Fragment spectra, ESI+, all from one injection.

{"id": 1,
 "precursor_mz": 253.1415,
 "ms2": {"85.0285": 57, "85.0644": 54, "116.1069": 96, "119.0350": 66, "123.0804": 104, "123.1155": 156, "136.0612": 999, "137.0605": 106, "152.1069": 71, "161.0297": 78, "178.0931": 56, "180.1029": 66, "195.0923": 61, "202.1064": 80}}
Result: Small ions: 136.0612 C5H6N5+, 119.0350 C5H3N4+, 116.1069 C6H14NO+, 85.0644 C5H9O+, 85.0285 C4H5O2+. Retention 0.2 min.

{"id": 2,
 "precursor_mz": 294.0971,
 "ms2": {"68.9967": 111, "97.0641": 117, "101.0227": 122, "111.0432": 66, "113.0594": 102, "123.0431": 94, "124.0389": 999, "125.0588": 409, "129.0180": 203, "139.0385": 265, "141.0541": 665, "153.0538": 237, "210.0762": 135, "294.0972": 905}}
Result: Tentative formulas, best first: C14H16NO6+ (83% of fragment height). The first would be C14H15NO6 as [M+H]+. Assuming C14H16NO6+: peaks explained: 210.0762 C10H12NO4+, 153.0538 C8H9O3+, 141.0541 C7H9O3+, 139.0385 C7H7O3+, 129.0180 C5H5O4+, 125.0588 C7H9O2+, 124.0389 C6H6NO2+, 113.0594 C6H9O2+, 111.0432 C6H7O2+, 101.0227 C4H5O3+, 97.0641 C6H9O+, 68.9967 C3HO2+. Retention 0.3 min.

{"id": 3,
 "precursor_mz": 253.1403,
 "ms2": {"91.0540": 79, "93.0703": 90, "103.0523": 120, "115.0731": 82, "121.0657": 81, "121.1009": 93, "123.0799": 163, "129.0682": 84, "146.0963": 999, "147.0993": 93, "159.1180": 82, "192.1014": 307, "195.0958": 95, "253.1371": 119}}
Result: Small ions: 146.0963 C10H12N+. Retention 2.5 min.

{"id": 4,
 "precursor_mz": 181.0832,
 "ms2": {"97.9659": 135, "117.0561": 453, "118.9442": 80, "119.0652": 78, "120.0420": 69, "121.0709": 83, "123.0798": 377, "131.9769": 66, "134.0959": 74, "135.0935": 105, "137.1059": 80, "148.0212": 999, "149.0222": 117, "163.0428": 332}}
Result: Not annotated. Retention 2.6 min.

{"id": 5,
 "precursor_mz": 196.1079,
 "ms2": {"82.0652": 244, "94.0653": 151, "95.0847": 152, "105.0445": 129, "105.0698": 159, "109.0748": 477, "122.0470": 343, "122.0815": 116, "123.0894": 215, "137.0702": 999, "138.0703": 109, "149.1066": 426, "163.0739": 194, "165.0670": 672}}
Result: C9H14N3O2+; most likely C9H13N3O2 as [M+H]+. No structure assigned. Retention 2.6 min.
Annotated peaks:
82.0652 = C5H8N+
94.0653 = C6H8N+
95.0847 = C7H11+
105.0445 = C6H5N2+ (C3H9NO2 lost)
105.0698 = C8H9+ (CH5N3O2 lost)
109.0748 = C6H9N2+ (C3H5NO2 lost)
122.0470 = C6H6N2O+•
137.0702 = C7H9N2O+ (C2H5NO lost)
163.0739 = C8H9N3O+•

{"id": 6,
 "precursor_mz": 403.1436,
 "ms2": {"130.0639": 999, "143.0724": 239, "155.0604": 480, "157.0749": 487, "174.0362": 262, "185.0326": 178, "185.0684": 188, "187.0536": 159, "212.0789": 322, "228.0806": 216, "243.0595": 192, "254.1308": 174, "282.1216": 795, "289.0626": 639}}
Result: Small ions: 155.0604 C10H7N2+. Retention 2.7 min.

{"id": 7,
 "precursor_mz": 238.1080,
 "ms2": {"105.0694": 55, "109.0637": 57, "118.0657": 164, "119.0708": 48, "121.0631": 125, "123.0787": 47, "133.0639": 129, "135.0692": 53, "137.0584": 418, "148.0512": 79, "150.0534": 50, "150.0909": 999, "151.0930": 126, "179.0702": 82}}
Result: Small ions: 150.0909 C9H12NO+, 105.0694 C8H9+. Retention 2.8 min.

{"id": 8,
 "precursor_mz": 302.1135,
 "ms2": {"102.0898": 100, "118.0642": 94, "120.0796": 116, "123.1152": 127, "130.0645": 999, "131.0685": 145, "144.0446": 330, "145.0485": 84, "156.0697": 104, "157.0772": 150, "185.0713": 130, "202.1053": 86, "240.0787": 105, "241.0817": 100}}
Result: Best ion formula, uncertain: C15H16N3O4+. Retention 2.9 min.
Annotated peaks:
118.0642 = C8H8N+
120.0796 = C8H10N+
130.0645 = C9H8N+
144.0446 = C9H6NO+
185.0713 = C11H9N2O+

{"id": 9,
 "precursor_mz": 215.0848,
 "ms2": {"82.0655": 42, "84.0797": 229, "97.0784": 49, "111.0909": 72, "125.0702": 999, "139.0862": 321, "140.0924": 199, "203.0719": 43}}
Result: Tentative formulas, best first: C9H15N2O2S+ (37% of fragment height). Small ions: 140.0924 C5H10N5+, 139.0862 C7H11N2O+, 125.0702 C6H9N2O+, 111.0909 C6H11N2+. Retention 3.0 min.

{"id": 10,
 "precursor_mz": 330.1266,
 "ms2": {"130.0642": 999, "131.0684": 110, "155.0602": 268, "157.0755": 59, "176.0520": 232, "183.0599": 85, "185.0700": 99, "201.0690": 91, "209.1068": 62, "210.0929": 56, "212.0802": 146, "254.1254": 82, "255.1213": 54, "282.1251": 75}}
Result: Best ion formula, uncertain: C17H20N3O2S+. Retention 3.1 min.
Annotated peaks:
130.0642 = C9H8N+
155.0602 = C10H7N2+
157.0755 = C10H9N2+
176.0520 = C10H10NS+
185.0700 = C11H9N2O+
209.1068 = C14H13N2+
212.0802 = C12H10N3O+

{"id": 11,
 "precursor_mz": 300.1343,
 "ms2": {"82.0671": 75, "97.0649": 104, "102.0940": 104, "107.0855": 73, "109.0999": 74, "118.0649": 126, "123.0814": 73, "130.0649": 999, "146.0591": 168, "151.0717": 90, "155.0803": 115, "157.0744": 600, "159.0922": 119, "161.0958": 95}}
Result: C16H18N3O3+; most likely C16H17N3O3 as [M+H]+. No structure assigned. Retention 3.1 min.
Annotated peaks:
97.0649 = C6H9O+
107.0855 = C8H11+
109.0999 = C8H13+
118.0649 = C8H8N+
130.0649 = C9H8N+
146.0591 = C9H8NO+
155.0803 = C7H11N2O2+
161.0958 = C11H13O+

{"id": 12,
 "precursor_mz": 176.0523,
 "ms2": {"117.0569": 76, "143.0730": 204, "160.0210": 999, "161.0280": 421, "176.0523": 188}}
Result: C10H10NS+; most likely C10H9NS as [M+H]+. No structure assigned. Retention 3.4 min.
Annotated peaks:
143.0730 = C10H9N+•
160.0210 = C9H6NS+ (CH4 lost)
161.0280 = C9H7NS+•
176.0523 = C10H10NS+ precursor
Ranked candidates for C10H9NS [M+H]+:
0.46 8-methylsulfanylquinoline, CSc1cccc2cccnc12
0.54 none of these

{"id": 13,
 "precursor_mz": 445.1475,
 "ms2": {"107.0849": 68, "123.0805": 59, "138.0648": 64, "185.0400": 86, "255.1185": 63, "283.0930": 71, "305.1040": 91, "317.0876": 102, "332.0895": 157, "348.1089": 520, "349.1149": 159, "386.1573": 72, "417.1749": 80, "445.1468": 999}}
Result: Best ion formula, uncertain: C21H26NaO9+. This ion alone may not settle the call. Retention 3.5 min.

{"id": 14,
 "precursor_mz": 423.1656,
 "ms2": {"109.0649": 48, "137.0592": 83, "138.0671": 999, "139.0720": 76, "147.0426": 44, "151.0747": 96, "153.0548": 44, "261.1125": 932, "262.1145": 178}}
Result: C21H27O9+; most likely C21H26O9 as [M+H]+. No structure assigned. Retention 3.5 min.

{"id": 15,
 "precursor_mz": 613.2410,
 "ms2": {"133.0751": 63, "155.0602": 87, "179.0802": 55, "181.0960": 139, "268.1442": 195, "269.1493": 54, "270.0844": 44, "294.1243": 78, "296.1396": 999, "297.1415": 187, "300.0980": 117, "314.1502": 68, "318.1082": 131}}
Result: Small ions: 155.0602 C10H7N2+, 133.0751 C8H9N2+. Retention 3.5 min.

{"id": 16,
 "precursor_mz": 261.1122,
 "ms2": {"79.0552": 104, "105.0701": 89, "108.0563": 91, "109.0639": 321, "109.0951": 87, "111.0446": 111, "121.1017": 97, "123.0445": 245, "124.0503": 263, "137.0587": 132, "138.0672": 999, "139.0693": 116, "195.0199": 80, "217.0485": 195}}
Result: C15H17O4+; most likely C15H16O4 as [M+H]+. No structure assigned. Retention 3.5 min.
Annotated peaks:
105.0701 = C8H9+
109.0639 = C7H9O+
111.0446 = C6H7O2+
121.1017 = C9H13+
137.0587 = C8H9O2+
138.0672 = C8H10O2+•
217.0485 = C12H9O4+ (C3H8 lost)
Ranked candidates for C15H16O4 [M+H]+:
0.25 Cyperine, COc1cc(C)c(Oc2cc(C)cc(O)c2)c(O)c1
0.75 none of these

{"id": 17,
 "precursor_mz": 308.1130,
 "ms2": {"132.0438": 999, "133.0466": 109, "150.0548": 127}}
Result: Best ion formula, uncertain: C15H18NO6+. Retention 3.6 min.
Annotated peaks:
132.0438 = C8H6NO+
150.0548 = C8H8NO2+
Ranked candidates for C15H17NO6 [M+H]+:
0.30 Ochraspergillic acid A, COC1=CC(=O)OC1(O)C(C)CNc1ccccc1C(=O)O
0.08 Ochraspergillic acid B, COC1=CC(=O)OC1(O)C(C)CNc1ccc(C(=O)O)cc1
0.62 none of these

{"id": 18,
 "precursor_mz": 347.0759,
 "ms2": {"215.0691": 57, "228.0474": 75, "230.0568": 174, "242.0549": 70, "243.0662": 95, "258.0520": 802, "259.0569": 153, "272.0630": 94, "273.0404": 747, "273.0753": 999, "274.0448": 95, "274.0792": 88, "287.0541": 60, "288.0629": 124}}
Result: C17H15O8+; most likely C17H14O8 as [M+H]+. No structure assigned. A better scan would help confirm this. Retention 3.6 min.
Annotated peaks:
215.0691 = C13H11O3+
230.0568 = C13H10O4+•
258.0520 = C14H10O5+•
273.0753 = C15H13O5+ (C2H2O3 lost)
287.0541 = C15H11O6+ (C2H4O2 lost)
288.0629 = C15H12O6+•
Ranked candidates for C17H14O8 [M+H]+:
0.13 COC(=O)C1=CC(=O)C=C(OC)C12OC(=O)c1c(O)cc(C)cc1O2
0.87 none of these

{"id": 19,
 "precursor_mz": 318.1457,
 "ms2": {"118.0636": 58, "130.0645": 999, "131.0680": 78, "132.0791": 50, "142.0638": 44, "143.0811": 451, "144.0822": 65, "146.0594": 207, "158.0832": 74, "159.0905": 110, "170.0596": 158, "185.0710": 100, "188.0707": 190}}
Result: C16H20N3O4+; most likely C16H19N3O4 as [M+H]+. No structure assigned. Retention 3.7 min.
Annotated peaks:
130.0645 = C9H8N+
142.0638 = C10H8N+
143.0811 = C6H11N2O2+
146.0594 = C9H8NO+
159.0905 = C10H11N2+
170.0596 = C11H8NO+
185.0710 = C11H9N2O+
188.0707 = C11H10NO2+

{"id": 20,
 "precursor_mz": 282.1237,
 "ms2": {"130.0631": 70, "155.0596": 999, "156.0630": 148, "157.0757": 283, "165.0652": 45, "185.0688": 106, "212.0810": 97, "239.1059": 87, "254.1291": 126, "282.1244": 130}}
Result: C16H16N3O2+; most likely C16H15N3O2 as [M+H]+. No structure assigned. Retention 3.7 min.
Annotated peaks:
155.0596 = C10H7N2+
157.0757 = C10H9N2+
165.0652 = C8H9N2O2+
212.0810 = C12H10N3O+ (C4H6O lost)
282.1244 = C16H16N3O2+ precursor

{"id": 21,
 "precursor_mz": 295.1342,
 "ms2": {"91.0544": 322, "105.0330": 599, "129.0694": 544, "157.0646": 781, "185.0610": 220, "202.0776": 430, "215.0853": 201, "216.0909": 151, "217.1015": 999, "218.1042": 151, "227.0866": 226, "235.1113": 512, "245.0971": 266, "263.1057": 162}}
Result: C19H19O3+; most likely C19H18O3 as [M+H]+. No structure assigned. Retention 3.9 min.
Annotated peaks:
91.0544 = C7H7+
105.0330 = C7H5O+
129.0694 = C10H9+
157.0646 = C11H9O+
202.0776 = C16H10+•
215.0853 = C17H11+ (C2H8O3 lost)
235.1113 = C17H15O+ (C2H4O2 lost)
263.1057 = C18H15O2+ (CH4O lost)

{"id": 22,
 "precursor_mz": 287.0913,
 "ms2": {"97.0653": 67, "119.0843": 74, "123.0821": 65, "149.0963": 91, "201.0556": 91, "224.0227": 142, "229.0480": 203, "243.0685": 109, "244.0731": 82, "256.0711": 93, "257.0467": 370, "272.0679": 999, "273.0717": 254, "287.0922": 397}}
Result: C16H15O5+; most likely C16H14O5 as [M+H]+. No structure assigned. A better scan would help confirm this. Retention 4.0 min.
Annotated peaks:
97.0653 = C6H9O+
119.0843 = C9H11+
229.0480 = C13H9O4+ (C3H6O lost)
272.0679 = C15H12O5+•
287.0922 = C16H15O5+ precursor
Ranked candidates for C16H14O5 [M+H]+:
0.06 Heminigerone, COc1cc(OC)c2c(O)c3c(=O)cc(C)oc3cc2c1
0.04 Flavasperone, COc1cc(OC)c2c(c1)cc(O)c1c(=O)cc(C)oc12
0.90 none of these

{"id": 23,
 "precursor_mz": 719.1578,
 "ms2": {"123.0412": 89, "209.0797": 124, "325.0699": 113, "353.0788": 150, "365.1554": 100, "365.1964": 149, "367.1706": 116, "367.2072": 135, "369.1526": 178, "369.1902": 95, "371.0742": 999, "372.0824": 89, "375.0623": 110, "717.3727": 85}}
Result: Best ion formula, uncertain: C34H32NaO16+. Retention 4.0 min.
Annotated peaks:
209.0797 = C11H13O4+
325.0699 = C18H13O6+
353.0788 = C23H13O4+
369.1526 = C18H25O8+
371.0742 = C19H15O8+
375.0623 = C23H12NaO4+

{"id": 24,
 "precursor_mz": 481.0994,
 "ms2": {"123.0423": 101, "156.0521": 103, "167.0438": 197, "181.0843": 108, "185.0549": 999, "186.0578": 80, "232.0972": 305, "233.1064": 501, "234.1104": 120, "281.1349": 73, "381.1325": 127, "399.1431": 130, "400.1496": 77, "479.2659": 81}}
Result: Tentatively CN1C(=O)C23SSC1(CO)C(=O)N2C1Nc2ccccc2C1(c1c[nH]c2ccccc12)C3O or a related isomer (C23H20N4O4S2, [M+H]+). Likely class: Indoles and derivatives. Retention 4.1 min.
Annotated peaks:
156.0521 = C6H8N2O3+•
167.0438 = C7H7N2O3+
181.0843 = C8H11N3O2+•
185.0549 = C7H9N2O4+
381.1325 = C23H17N4O2+ (H4O2S2 lost)
399.1431 = C23H19N4O3+ (H2OS2 lost)
Ranked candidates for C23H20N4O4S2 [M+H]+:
0.50 CN1C(=O)C23SSC1(CO)C(=O)N2C1Nc2ccccc2C1(c1c[nH]c2ccccc12)C3O
0.50 none of these

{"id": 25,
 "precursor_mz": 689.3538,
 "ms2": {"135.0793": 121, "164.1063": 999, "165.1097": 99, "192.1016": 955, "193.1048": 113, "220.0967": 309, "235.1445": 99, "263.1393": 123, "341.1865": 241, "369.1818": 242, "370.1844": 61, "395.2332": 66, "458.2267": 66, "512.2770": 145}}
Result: Small ions: 164.1063 C10H14NO+. Retention 4.1 min.

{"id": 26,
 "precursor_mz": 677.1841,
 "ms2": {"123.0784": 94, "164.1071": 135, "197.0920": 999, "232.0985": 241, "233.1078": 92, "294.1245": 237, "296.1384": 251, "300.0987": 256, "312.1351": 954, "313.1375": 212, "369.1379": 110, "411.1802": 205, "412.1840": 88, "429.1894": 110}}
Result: C32H33N6O7S2+; most likely C32H32N6O7S2 as [M+H]+. No structure assigned. Retention 4.1 min.
Annotated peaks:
164.1071 = C10H14NO+
197.0920 = C9H13N2O3+
Ranked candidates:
0.08 C=C1C(=O)N2C3Nc4ccccc4C3(C34c5ccccc5NC3N3C(=O)C5(C(C)C)SSC3(C(=O)N5C)C4O)C(O)C2(O)C(=O)N1C as [M+H]+ (in silico)
0.03 CC(C)C12SSC3(C(=O)N1C)C(O)C1(C45c6ccccc6NC4N4C(=O)C(CO)N(C)C(=O)C4(O)C5O)c4ccccc4NC1N3C2=O as [M+H-H2O]+ (in silico)
0.89 none of these

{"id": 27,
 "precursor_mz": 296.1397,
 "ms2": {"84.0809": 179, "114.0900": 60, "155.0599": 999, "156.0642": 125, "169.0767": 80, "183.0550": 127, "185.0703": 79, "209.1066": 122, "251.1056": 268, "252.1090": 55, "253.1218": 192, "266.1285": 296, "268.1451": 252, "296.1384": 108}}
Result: C17H18N3O2+; most likely C17H17N3O2 as [M+H]+. No structure assigned. Retention 4.2 min.
Annotated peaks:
84.0809 = C5H10N+
114.0900 = C6H12NO+
155.0599 = C10H7N2+
183.0550 = C11H7N2O+
185.0703 = C11H9N2O+
209.1066 = C14H13N2+ (C3H5NO2 lost)
266.1285 = C16H16N3O+ (CH2O lost)
296.1384 = C17H18N3O2+ precursor

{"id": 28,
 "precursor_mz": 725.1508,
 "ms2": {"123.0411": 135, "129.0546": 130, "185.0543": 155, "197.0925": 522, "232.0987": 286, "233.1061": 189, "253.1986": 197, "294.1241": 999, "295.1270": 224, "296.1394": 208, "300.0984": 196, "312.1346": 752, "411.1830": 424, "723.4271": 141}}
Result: Small ions: 129.0546 C6H9O3+. Retention 4.2 min.

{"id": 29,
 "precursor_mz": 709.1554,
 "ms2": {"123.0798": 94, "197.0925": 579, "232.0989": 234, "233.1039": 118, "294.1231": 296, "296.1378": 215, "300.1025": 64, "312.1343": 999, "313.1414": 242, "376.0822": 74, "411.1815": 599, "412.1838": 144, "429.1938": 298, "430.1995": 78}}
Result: Best ion formula, uncertain: C32H33N6O7S3+. Retention 4.3 min.
Annotated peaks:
232.0989 = C10H18NO3S+
233.1039 = C13H15NO3+•

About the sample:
Species: Pseudogymnoascus pannorum
Instrument: impact HD
Preparation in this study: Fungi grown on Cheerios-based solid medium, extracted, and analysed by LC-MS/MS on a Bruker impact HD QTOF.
Medium: Cheerios-based medium
Material: fungal culture extract
Dataset: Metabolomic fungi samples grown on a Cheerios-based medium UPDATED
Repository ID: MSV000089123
